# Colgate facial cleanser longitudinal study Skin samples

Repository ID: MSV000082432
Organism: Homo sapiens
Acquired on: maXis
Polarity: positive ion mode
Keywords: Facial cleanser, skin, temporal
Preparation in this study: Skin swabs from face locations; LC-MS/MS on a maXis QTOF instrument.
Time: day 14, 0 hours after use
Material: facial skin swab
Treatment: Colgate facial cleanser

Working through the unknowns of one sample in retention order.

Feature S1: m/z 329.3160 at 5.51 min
268.263;100 <C17H34NO+ (loss of C2H7NO)>
269.266;20
327.254;9
329.316;67 <C19H41N2O2+ precursor>
Interpretation: Likely formula C19H40N2O2 ([M+H]+, ion C19H41N2O2+). A better scan would help confirm this.
Structure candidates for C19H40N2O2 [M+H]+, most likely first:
- N,N-dimethyl-3-(tetradecanoylamino)propan-1-amine oxide, CCCCCCCCCCCCCC(=O)NCCC[N+](C)(C)[O-], p=42%
- none of these, p=58%

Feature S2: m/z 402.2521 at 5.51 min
89.059;12 <C4H9O2+>
151.096;26 <C6H15O4+>
156.184;8
171.137;6 <C10H19O2+>
205.122;7 <C13H17O2+>
232.056;5
259.119;5
259.138;7
305.268;100 <C17H37O4+ (loss of H3NO3S)>
306.273;21
307.280;4
320.290;10
322.302;12
327.271;5
342.225;6
385.236;4
399.328;5
400.323;5
Interpretation: Likely formula C17H36O7S ([M+NH4]+, ion C17H40NO7S+). Class: Organic sulfuric acids and derivatives.
Structure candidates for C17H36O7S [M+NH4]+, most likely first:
- 2-[2-(2-undecoxyethoxy)ethoxy]ethyl hydrogen sulfate, CCCCCCCCCCCOCCOCCOCCOS(=O)(=O)O, p=47%
- none of these, p=53%

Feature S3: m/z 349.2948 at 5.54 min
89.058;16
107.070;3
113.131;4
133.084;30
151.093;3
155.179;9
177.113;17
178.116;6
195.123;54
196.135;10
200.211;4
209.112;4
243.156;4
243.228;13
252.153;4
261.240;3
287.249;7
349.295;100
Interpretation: The ion is C19H41O5+. A better scan would help confirm this.

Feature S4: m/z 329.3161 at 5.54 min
97.102;3
173.065;10
243.131;5
259.022;12
267.175;5
268.265;100 <C17H34NO+ (loss of C2H7NO)>
269.267;10
285.193;12
309.302;6
317.215;13
327.159;3
327.255;11
327.337;6
Interpretation: Tentative composition C19H41N2O2+.
Structure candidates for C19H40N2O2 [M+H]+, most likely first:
- N,N-dimethyl-3-(tetradecanoylamino)propan-1-amine oxide, CCCCCCCCCCCCCC(=O)NCCC[N+](C)(C)[O-], p=16%
- 6-(2-hydroxyethylamino)-N-undecylhexanamide, CCCCCCCCCCCNC(=O)CCCCCNCCO, p=4%
- none of these, p=80%

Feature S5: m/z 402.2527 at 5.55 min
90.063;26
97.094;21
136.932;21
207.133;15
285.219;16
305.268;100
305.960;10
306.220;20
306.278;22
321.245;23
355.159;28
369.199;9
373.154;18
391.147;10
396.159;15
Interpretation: Tentative composition C17H40NO7S+. A better scan would help confirm this.

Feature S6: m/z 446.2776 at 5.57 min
89.059;3
107.070;3
133.087;4
177.115;4
189.091;2
195.123;12 <C8H19O5+>
349.296;100 <C19H41O5+ (loss of H3NO3S)>
350.298;19
366.324;14
367.325;7
Interpretation: Tentatively CCCCCCCCCCCOCCOCCOCCOCCOS(=O)(=O)O or a related isomer (C19H40O8S, [M+NH4]+). Class: Organic sulfuric acids and derivatives.
Structure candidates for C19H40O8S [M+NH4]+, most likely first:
- CCCCCCCCCCCOCCOCCOCCOCCOS(=O)(=O)O, p=62%
- none of these, p=38%

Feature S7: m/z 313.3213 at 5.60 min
85.101;5 <C6H13+>
149.059;5
160.085;4
171.008;5
193.197;6
223.066;5
227.037;6
260.165;5
268.263;100 <C17H34NO+ (loss of C2H7N)>
269.268;16
271.256;4
275.126;7
276.263;6
279.242;6
295.233;3
297.132;5
297.243;5
313.321;80 <C19H41N2O+ precursor>
Interpretation: Likely formula C19H40N2O ([M+H]+, ion C19H41N2O+). A better scan would help confirm this.
Structure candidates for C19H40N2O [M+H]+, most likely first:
- N-[3-(dimethylamino)propyl]tetradecanamide, CCCCCCCCCCCCCC(=O)NCCCN(C)C, p=11%
- none of these, p=89%

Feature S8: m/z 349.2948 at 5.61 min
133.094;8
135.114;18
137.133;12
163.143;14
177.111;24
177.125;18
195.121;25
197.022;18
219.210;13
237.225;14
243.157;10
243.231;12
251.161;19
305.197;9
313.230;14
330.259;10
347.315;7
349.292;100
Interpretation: The ion is C19H41O5+. A better scan would help confirm this.

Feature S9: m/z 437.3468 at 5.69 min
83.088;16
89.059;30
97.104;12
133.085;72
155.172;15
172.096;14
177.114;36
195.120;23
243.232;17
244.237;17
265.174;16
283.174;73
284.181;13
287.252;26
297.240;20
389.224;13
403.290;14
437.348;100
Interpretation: Tentative composition C23H49O7+.

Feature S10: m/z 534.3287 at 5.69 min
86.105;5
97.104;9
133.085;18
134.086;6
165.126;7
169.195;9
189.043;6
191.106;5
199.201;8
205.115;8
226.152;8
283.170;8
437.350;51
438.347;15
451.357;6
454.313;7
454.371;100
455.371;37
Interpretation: Likely formula C23H48O10S ([M+NH4]+, ion C23H52NO10S+).

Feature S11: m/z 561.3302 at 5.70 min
89.063;2
99.118;3
117.090;3
133.085;20 <C6H13O3+>
177.113;6 <C8H17O4+>
178.115;2
221.141;4
243.241;3
283.171;3
287.257;8 <C17H35O3+>
327.200;9 <C14H31O8+>
481.372;100 <C25H53O8+ (loss of SO3)>
482.374;20
483.381;5
Interpretation: [M+H]+ of C25H52O11S; probably CCCCCCCCCCCOCCOCCOCCOCCOCCOCCOCCOS(=O)(=O)O or a near isomer. Class: Organic sulfuric acids and derivatives.
Structure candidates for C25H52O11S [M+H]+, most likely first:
- CCCCCCCCCCCOCCOCCOCCOCCOCCOCCOCCOS(=O)(=O)O, p=72%
- none of these, p=28%

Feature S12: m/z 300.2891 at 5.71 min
115.074;5
135.119;8
139.108;6
243.224;8
266.292;3
281.132;5
282.279;100 <C18H36NO+ (loss of H2O)>
283.284;21
298.237;2
300.289;12 <C18H38NO2+ precursor>
Interpretation: Likely formula C18H37NO2 ([M+H]+, ion C18H38NO2+).

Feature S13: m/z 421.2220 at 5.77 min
183.137;3
239.186;2
320.293;3
341.267;100 <C18H38NaO4+ (loss of SO3)>
342.274;27
359.181;3
369.168;2
401.259;2
406.309;3
421.220;13 <C18H38NaO7S+ precursor>
Interpretation: [M+Na]+ of C18H38O7S; probably 2-[2-(2-dodecoxyethoxy)ethoxy]ethyl hydrogen sulfate, CCCCCCCCCCCCOCCOCCOCCOS(=O)(=O)O or a near isomer.
Structure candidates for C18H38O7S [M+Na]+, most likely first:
- 2-[2-(2-dodecoxyethoxy)ethoxy]ethyl hydrogen sulfate, CCCCCCCCCCCCOCCOCCOCCOS(=O)(=O)O, p=72%
- none of these, p=28%

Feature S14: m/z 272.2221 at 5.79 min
76.038;3
85.099;3
90.054;84 <C3H8NO2+>
95.084;8 <C7H11+>
96.965;4
97.103;4
137.099;4
183.176;9
227.217;2
229.218;6
235.204;2
254.212;9 <C15H28NO2+ (loss of H2O)>
270.314;8
272.222;100 <C15H30NO3+ precursor>
Interpretation: Likely formula C15H29NO3 ([M+H]+, ion C15H30NO3+). Class: Carboxylic acids and derivatives. A better scan would help confirm this.
Structure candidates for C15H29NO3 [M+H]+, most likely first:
- N-Dodecanoyl-N-methylglycine, CCCCCCCCCCCC(=O)N(C)CC(=O)O, p=9%
- 2-(dodecanoylamino)propanoic acid, CCCCCCCCCCCC(=O)NC(C)C(=O)O, p=6%
- none of these, p=85%

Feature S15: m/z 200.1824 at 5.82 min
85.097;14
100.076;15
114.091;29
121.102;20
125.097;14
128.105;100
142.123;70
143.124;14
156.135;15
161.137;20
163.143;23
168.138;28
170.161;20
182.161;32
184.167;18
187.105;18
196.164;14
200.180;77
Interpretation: No formula scored well. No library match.

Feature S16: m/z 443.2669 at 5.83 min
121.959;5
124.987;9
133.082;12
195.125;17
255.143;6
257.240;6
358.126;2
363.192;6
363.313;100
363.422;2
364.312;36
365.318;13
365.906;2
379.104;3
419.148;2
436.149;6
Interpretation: Tentative composition C20H43O8S+. A better scan would help confirm this.

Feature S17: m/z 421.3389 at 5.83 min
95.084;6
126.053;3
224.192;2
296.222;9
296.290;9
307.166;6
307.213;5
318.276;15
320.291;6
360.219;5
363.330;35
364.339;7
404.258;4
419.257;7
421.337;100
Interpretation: Tentative composition C23H46N2NaO3+.

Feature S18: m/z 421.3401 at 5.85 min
156.077;8
181.118;11 <C9H18NaO2+>
233.154;11
245.185;8
257.188;6
275.168;8
296.297;7
297.289;4 <C18H37N2O+>
318.276;35 <C19H37NNaO+>
319.268;10
320.297;12 <C21H38NO+>
363.332;35 <C21H44N2NaO+ (loss of C2H2O2)>
364.324;5
403.280;14
406.264;8
415.136;5
421.338;100 <C23H46N2NaO3+ precursor>
Interpretation: Tentative composition C23H46N2NaO3+. Class: Carboxylic acids and derivatives.
Structure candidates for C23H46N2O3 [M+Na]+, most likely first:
- pendecamaine, CCCCCCCCCCCCCCCC(=O)NCCC[N+](C)(C)CC(=O)[O-], p=36%
- none of these, p=64%

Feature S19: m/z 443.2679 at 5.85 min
89.062;9
133.083;7
177.110;13
187.151;7 <C11H23S+>
195.124;40 <C8H19O5+>
227.121;6
240.985;7
256.225;7
257.238;8
267.200;9
310.246;7
319.217;6
363.309;100 <C20H43O5+ (loss of SO3)>
364.310;27
365.318;7
377.141;9
425.259;9 <C20H41O7S+ (loss of H2O)>
441.319;6
Interpretation: Tentatively CCCCCCCCCCCCOCCOCCOCCOCCOS(=O)(=O)O or a related isomer (C20H42O8S, [M+H]+). A better scan would help confirm this.
Structure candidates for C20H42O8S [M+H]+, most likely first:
- CCCCCCCCCCCCOCCOCCOCCOCCOS(=O)(=O)O, p=52%
- none of these, p=48%

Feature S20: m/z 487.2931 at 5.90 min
89.060;5 <C4H9O2+>
91.052;2
133.084;14
177.109;10
195.914;2
196.124;5
218.202;2
221.138;4 <C10H21O5+>
239.150;20 <C10H23O6+>
240.157;3
257.249;8 <C16H33O2+>
363.308;2
384.336;3
407.281;3
407.335;100 <C22H47O6+ (loss of SO3)>
408.338;27
409.336;3
469.317;3
Interpretation: [M+H]+ of C22H46O9S; probably C12-alkyl-5-ethoxy-sulfate, CCCCCCCCCCCCOCCOCCOCCOCCOCCOS(=O)(=O)O or a near isomer. Class: Organic sulfuric acids and derivatives.
Structure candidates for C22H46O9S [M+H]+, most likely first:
- C12-alkyl-5-ethoxy-sulfate, CCCCCCCCCCCCOCCOCCOCCOCCOCCOS(=O)(=O)O, p=74%
- none of these, p=26%

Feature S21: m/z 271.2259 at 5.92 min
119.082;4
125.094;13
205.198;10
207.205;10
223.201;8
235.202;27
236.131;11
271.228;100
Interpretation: Tentative composition C16H31O3+.

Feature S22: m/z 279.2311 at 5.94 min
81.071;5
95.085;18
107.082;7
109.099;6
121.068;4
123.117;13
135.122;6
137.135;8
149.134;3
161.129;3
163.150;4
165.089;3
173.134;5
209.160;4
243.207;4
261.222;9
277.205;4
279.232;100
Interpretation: The ion is C18H31O2+.

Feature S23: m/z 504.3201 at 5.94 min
89.057;31
177.122;14
239.141;16 <C17H19O+>
262.141;13
273.211;12
301.273;10 <C18H37O3+>
319.102;11
322.308;15 <C21H40NO+>
323.304;9
329.232;9
350.265;8
407.335;100 <C22H47O6+ (loss of H3NO3S)>
408.333;19 <C21H46NO6+ (loss of CH4O3S)>
410.293;11 <C20H44NO5S+ (loss of C2H6O4)>
424.361;87
425.365;33
484.314;10
487.350;13
Interpretation: Tentatively C12-alkyl-5-ethoxy-sulfate, CCCCCCCCCCCCOCCOCCOCCOCCOCCOS(=O)(=O)O or a related isomer (C22H46O9S, [M+NH4]+). A better scan would help confirm this.
Structure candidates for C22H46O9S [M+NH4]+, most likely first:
- C12-alkyl-5-ethoxy-sulfate, CCCCCCCCCCCCOCCOCCOCCOCCOCCOS(=O)(=O)O, p=57%
- none of these, p=43%

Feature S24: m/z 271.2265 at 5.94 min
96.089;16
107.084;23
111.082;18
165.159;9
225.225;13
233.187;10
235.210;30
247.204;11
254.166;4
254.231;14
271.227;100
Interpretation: Tentative composition C16H31O3+.

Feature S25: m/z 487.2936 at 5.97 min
85.101;7 <C6H13+>
89.056;7
145.003;6
177.108;5
178.113;5
187.098;4
201.156;6
239.150;5 <C10H23O6+>
301.278;10
309.280;4
384.195;5
388.291;4
405.495;4
407.337;100 <C22H47O6+ (loss of SO3)>
408.340;28
409.339;8
422.168;6
446.180;4
Interpretation: Tentatively C12-alkyl-5-ethoxy-sulfate, CCCCCCCCCCCCOCCOCCOCCOCCOCCOS(=O)(=O)O or a related isomer (C22H46O9S, [M+H]+). Another ion of the same compound would help confirm this.
